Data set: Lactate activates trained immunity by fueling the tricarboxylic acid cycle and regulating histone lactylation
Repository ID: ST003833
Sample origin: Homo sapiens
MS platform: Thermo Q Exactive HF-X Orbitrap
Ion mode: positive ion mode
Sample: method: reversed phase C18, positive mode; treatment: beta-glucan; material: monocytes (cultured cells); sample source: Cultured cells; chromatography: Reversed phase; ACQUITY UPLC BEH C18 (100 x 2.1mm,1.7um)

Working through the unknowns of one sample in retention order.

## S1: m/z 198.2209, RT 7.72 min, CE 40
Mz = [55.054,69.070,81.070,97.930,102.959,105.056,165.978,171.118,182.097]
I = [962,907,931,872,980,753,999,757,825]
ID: Main product ions: 81.070 C6H9+, 69.070 C5H9+, 55.054 C4H7+. Ion formula probably C13H28N+.

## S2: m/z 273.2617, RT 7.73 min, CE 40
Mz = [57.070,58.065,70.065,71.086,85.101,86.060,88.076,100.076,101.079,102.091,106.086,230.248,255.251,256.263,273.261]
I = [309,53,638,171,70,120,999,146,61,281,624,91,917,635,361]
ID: Mass differences fit H2O to 255.251. Ion formula C16H34NO2+; adduct and structure open. What was isolated is the M+1 isotope of that ion. The spectrum may be mixed.

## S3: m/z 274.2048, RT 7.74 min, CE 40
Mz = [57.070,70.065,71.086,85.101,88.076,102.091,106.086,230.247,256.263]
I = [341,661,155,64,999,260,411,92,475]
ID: Fragments with one fitting formula: 85.101 C6H13+, 71.086 C5H11+, 70.065 C4H8N+, 57.070 C4H9+. Often a marker: 70.065 (proline immonium); isomers are possible. The spectrum may be mixed.

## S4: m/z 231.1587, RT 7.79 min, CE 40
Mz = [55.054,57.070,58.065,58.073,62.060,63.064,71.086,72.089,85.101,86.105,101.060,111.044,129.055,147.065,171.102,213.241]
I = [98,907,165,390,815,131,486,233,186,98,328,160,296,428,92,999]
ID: Ion formula probably C12H23O4+. The spectrum may be mixed.
Chance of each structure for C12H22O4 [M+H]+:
Diisopropyl adipate, CC(C)OC(=O)CCCCC(=O)OC(C)C, p=0.22
other, p=0.78

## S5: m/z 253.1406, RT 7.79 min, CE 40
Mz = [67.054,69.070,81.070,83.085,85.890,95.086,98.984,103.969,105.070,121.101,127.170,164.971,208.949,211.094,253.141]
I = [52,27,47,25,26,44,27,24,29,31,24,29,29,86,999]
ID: Mass differences fit C3H6 to 211.094. Ion formula probably C12H22NaO4+. This ion alone may not settle the call.

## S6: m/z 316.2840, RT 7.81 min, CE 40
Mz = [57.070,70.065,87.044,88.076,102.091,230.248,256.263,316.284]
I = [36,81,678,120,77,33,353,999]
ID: Mass differences fit C2H4O2 to 256.263. [M+H]+ of C18H37NO3; a weak lead is 2-[dodecyl(2-hydroxyethyl)amino]ethyl acetate, CCCCCCCCCCCCN(CCO)CCOC(C)=O or something close to it.
Chance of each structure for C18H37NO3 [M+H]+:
2-[dodecyl(2-hydroxyethyl)amino]ethyl acetate, CCCCCCCCCCCCN(CCO)CCOC(C)=O, p=0.58
other, p=0.42

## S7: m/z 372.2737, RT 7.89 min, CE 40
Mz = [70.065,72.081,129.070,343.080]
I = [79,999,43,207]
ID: Ion formula probably C20H38NO5+.

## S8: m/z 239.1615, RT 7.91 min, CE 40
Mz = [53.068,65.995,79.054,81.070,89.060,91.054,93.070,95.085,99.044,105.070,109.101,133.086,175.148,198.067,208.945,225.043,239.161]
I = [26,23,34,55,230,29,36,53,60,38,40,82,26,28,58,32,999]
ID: Ion formula probably C12H24NaO3+. This spectrum alone may not be enough to confirm it.

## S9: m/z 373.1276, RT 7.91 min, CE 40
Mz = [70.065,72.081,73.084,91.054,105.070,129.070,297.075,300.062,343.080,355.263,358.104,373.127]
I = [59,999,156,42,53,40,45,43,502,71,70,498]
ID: Assigned ions: 343.080 C18H15O7+, 297.075 C17H13O5+, 105.070 C8H9+. Ion formula probably C20H21O7+. The spectrum may be mixed.

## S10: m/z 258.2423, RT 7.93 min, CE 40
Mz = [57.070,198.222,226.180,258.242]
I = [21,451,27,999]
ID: Mass differences fit C2H4O2 to 198.222. [M+H]+ of C15H31NO2; a weak lead is 3-(dodecylamino)propanoic acid, CCCCCCCCCCCCNCCC(=O)O or something close to it.
Chance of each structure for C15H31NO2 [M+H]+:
3-(dodecylamino)propanoic acid, CCCCCCCCCCCCNCCC(=O)O, p=0.52
other, p=0.48

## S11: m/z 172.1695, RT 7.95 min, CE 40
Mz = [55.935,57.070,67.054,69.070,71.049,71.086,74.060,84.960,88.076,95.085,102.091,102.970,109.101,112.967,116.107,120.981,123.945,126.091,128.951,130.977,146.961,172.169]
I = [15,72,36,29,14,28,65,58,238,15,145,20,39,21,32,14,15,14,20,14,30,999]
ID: Mass differences fit C4H8 to 116.107. [M+H]+ of C10H21NO, probably Decanamide, CCCCCCCCCC(N)=O.
Chance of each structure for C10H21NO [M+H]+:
Decanamide, CCCCCCCCCC(N)=O, p=0.70
other, p=0.30

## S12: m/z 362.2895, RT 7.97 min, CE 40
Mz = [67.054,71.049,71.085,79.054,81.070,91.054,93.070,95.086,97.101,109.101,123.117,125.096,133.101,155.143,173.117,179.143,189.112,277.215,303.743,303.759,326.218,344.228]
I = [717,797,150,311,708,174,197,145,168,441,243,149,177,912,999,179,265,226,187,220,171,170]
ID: Fragments: 173.117 C9H17O3+, 155.143 C10H19O+. A weak lead: FA 19:1;O3, C19H36O5, [M+NH4]+.

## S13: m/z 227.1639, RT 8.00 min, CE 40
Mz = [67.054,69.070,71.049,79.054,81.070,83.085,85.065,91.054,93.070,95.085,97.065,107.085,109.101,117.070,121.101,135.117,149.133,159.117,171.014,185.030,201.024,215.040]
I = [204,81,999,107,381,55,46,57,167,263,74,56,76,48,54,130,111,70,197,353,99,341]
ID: Fragments: 95.085 C7H11+, 81.070 C6H9+, 71.049 C4H7O+. C13H23O3+; most likely C13H22O3 as [M+H]+. No structure assigned.

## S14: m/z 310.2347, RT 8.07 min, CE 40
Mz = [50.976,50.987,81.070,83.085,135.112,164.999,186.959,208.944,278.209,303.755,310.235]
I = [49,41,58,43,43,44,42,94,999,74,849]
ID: Mass differences fit CH4O to 278.209. Fragments with one fitting formula: 81.070 C6H9+.

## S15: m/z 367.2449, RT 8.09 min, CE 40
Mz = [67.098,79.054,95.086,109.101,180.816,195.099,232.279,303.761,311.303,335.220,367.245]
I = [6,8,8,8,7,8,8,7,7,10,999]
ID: Mass differences fit CH4O to 335.220. C19H36NaO5+; most likely C19H36O5 as [M+Na]+. No structure assigned.
Chance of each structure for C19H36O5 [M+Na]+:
bempedoic acid, CC(C)(CCCCCC(O)CCCCCC(C)(C)C(=O)O)C(=O)O, p=0.48
other, p=0.52

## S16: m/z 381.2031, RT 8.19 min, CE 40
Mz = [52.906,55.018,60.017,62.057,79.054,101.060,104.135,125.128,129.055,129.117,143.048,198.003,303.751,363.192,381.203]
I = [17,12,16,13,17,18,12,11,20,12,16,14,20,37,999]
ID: Mass differences fit H2O to 363.192. Ion formula probably C22H30NaO4+. This ion alone may not settle the call.

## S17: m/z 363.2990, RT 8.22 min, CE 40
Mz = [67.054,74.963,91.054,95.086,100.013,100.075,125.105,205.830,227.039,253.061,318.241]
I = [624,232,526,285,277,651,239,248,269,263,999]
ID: Mass differences fit C2H7N to 318.241. Fragments with one fitting formula: 95.086 C7H11+, 91.054 C7H7+, 67.054 C5H7+. Often a marker: 91.054 (benzyl or tropylium); isomers are possible. Tentative formulas, best first: C22H39N2O2+ (56% of fragment height).

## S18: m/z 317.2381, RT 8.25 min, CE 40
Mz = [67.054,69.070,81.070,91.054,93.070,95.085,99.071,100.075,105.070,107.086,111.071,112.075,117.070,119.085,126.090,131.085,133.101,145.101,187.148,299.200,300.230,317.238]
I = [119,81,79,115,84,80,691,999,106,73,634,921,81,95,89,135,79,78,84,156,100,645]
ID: Fragments with one fitting formula: 117.070 C9H9+, 105.070 C8H9+, 95.085 C7H11+, 93.070 C7H9+, 91.054 C7H7+, 81.070 C6H9+, 69.070 C5H9+, 67.054 C5H7+.

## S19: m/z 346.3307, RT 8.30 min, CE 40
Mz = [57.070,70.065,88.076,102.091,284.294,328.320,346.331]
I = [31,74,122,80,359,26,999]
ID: [M+H]+ of C20H43NO3; a weak lead is 2-[2-(2-hydroxyethoxy)ethyl-tetradecylamino]ethanol, CCCCCCCCCCCCCCN(CCO)CCOCCO or something close to it.
Chance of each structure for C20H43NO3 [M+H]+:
2-[2-(2-hydroxyethoxy)ethyl-tetradecylamino]ethanol, CCCCCCCCCCCCCCN(CCO)CCOCCO, p=0.54
other, p=0.46

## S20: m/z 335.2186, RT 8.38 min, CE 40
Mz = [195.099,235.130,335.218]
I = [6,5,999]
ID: Main product ions: 235.130 C12H20NaO3+, 195.099 C9H16NaO3+. Ion formula probably C18H32NaO4+.

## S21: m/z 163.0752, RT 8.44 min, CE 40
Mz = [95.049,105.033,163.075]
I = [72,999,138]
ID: Fragments: 105.033 C7H5O+, 95.049 C6H7O+. C10H11O2+; most likely C10H10O2 as [M+H]+. No structure assigned.
Chance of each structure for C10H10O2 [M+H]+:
Allyl benzoate, C=CCOC(=O)c1ccccc1, p=0.31
Benzoylacetone, CC(=O)CC(=O)c1ccccc1, p=0.19
1-(7-methoxycyclohepta-1,3,4,6-tetraen-1-yl)ethanone, COC1=CC=C=CC=C1C(C)=O, p=0.16
other, p=0.34

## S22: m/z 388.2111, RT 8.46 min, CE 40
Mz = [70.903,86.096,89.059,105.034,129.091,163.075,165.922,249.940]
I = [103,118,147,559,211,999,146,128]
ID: Ion formula probably C22H30NO5+.
